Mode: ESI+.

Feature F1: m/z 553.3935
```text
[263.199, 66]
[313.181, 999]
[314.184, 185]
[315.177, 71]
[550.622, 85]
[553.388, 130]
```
Likely CCCCCCCCCCCCOC(=O)CCSCCC(=O)OCCCCCCC(O)CCCCC or a close isomer (C30H58O5S, [M+Na]+). Likely class: Carboxylic acids and derivatives. Another ion of the same compound would help confirm this. RT = 466 s

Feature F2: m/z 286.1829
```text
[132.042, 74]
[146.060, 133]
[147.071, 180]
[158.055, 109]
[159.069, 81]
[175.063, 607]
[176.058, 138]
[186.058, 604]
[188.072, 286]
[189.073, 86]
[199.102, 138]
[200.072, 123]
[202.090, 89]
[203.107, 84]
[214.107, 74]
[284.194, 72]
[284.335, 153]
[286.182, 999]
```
Best ion formula, uncertain: C18H24NO2+. RT = 476 s

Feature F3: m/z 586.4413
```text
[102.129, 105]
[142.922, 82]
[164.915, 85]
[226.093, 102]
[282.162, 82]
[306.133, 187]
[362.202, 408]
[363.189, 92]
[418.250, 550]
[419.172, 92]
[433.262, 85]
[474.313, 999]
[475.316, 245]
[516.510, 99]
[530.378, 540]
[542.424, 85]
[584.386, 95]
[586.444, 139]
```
Losses from the precursor: C4H8 to 530.378. Likely formula C36H60NO3P ([M+H]+, ion C36H61NO3P+). Likely class: Benzene and substituted derivatives. A better scan would help confirm this. RT = 491 s

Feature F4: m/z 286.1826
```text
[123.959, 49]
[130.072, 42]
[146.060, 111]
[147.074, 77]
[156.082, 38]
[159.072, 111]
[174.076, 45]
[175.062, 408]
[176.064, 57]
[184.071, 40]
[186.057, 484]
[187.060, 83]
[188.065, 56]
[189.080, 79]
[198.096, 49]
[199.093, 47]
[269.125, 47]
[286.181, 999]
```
Fragments: 186.057 C11H8NO2+, 156.082 C11H10N+, 146.060 C9H8NO+. Best ion formula, uncertain: C18H24NO2+. RT = 505 s.
Candidates for C18H23NO2 [M+H]+, with the chance of each: 0.20 1-hydroxy-2-(non-1-en-1-yl)quinolin-4-one, CCCCCCCC=Cc1cc(=O)c2ccccc2n1O; 0.04 1-hydroxy-2-[(E)-non-2-enyl]quinolin-4-one, CCCCCCC=CCc1cc(=O)c2ccccc2n1O; 0.76 other

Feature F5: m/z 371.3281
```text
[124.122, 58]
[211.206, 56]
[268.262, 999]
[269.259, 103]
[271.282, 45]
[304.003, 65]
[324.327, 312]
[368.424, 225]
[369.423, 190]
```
Best ion formula, uncertain: C21H43N2O3+. A better scan would help confirm this. RT = 510 s

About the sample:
Sample origin: Pseudomonas aeruginosa
Instrument: microTOF LC
Run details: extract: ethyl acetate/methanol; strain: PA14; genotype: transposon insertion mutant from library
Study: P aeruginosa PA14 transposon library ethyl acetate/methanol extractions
